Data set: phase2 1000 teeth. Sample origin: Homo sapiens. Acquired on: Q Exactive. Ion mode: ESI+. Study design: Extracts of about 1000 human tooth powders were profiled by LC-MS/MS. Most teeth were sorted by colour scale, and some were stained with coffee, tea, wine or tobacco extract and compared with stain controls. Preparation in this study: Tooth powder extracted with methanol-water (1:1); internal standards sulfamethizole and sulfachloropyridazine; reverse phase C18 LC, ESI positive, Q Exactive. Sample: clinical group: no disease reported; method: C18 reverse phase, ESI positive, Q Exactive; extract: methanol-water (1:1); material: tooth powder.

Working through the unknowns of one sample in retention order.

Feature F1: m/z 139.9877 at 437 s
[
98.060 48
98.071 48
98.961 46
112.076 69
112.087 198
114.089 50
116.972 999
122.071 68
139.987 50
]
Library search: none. No formula scored well.

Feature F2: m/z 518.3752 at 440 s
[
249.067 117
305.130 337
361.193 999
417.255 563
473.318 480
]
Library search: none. Tentative formulas, best first: C31H53NO3P+ (score 0.25, explains 100%). Losses from the precursor: C2H7N to 473.318.

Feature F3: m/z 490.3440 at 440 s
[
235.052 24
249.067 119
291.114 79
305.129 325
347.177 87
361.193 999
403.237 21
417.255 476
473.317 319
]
Best ion formula, uncertain: C29H49NO3P+. (p = 0.78).
Peaks:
249.067: C13H14O3P+
291.114: C16H20O3P+
305.129: C17H22O3P+
347.177: C20H28O3P+
361.193: C21H30O3P+
417.255: C25H38O3P+ (loss of C4H11N)
473.317: C29H46O3P+ (loss of NH3)
Chance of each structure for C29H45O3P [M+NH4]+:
bis(2,4-ditert-butylphenyl) methyl phosphite, COP(Oc1ccc(C(C)(C)C)cc1C(C)(C)C)Oc1ccc(C(C)(C)C)cc1C(C)(C)C, p=0.30
CC(C)(C)c1ccc(OP(C)(=O)Oc2ccc(C(C)(C)C)cc2C(C)(C)C)c(C(C)(C)C)c1, p=0.11
not listed, p=0.59

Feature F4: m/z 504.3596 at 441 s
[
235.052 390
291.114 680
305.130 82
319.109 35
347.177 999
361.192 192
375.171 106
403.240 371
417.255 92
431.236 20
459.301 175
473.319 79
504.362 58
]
[M+NH4]+ of C30H47O3P; best candidate, uncertain: bis(2,4-ditert-butylphenyl) ethyl phosphite, CCOP(Oc1ccc(C(C)(C)C)cc1C(C)(C)C)Oc1ccc(C(C)(C)C)cc1C(C)(C)C. (p = 0.62).
Peaks:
235.052: C12H12O3P+
291.114: C16H20O3P+
305.130: C17H22O3P+
347.177: C20H28O3P+
361.192: C21H30O3P+
403.240: C24H36O3P+
417.255: C25H38O3P+ (loss of C5H13N)
459.301: C28H44O3P+ (loss of C2H7N)
473.319: C29H46O3P+ (loss of CH5N)
504.362: C30H51NO3P+ (precursor)
Chance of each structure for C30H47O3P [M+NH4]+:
bis(2,4-ditert-butylphenyl) ethyl phosphite, CCOP(Oc1ccc(C(C)(C)C)cc1C(C)(C)C)Oc1ccc(C(C)(C)C)cc1C(C)(C)C, p=0.62
not listed, p=0.38

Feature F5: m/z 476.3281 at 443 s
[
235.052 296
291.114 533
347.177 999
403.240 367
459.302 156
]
[M+NH4]+ of C28H43O3P; best candidate, uncertain: bis(2,4-ditert-butylphenyl) hydrogen phosphite, CC(C)(C)c1ccc(OP(O)Oc2ccc(C(C)(C)C)cc2C(C)(C)C)c(C(C)(C)C)c1. Class: Benzene and substituted derivatives. (p = 0.57).
Peaks:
235.052: C12H12O3P+
291.114: C16H20O3P+
347.177: C20H28O3P+
403.240: C24H36O3P+ (loss of C4H11N)
459.302: C28H44O3P+ (loss of NH3)
Chance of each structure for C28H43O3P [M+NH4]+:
bis(2,4-ditert-butylphenyl) hydrogen phosphite, CC(C)(C)c1ccc(OP(O)Oc2ccc(C(C)(C)C)cc2C(C)(C)C)c(C(C)(C)C)c1, p=0.57
not listed, p=0.43

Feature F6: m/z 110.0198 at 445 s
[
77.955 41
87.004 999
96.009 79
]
Likely magnesium adduct ion: MgC2H4N3O+. A better scan would help confirm this. (p = 0.90)

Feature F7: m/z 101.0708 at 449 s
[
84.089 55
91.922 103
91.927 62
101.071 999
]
Best ion formula, uncertain: C4H9N2O+.

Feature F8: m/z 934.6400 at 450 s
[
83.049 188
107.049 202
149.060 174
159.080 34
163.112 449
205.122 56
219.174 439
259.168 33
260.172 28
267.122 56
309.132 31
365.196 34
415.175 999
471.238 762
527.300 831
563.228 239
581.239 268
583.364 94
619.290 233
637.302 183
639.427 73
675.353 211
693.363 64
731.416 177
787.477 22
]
Likely CC(C)(C)c1cc(CCC(=O)OCC(CO)(COC(=O)CCc2cc(C(C)(C)C)c(O)c(C(C)(C)C)c2)COC(=O)CCc2cc(C(C)(C)C)c(O)c(C(C)(C)C)c2)cc(C(C)(C)C)c1O (C56H84O10, [M+NH4]+). (p = 0.75).
Peaks:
83.049: C5H7O+
107.049: C7H7O+ hydroxybenzyl
149.060: C9H9O2+
163.112: C11H15O+
205.122: C13H17O2+
219.174: C15H23O+
267.122: C14H19O5+
415.175: C23H27O7+
471.238: C27H35O7+
527.300: C31H43O7+
581.239: C32H37O10+
583.364: C35H51O7+
637.302: C36H45O10+
639.427: C39H59O7+
693.363: C40H53O10+
Chance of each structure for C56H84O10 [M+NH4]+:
CC(C)(C)c1cc(CCC(=O)OCC(CO)(COC(=O)CCc2cc(C(C)(C)C)c(O)c(C(C)(C)C)c2)COC(=O)CCc2cc(C(C)(C)C)c(O)c(C(C)(C)C)c2)cc(C(C)(C)C)c1O, p=0.75
not listed, p=0.25
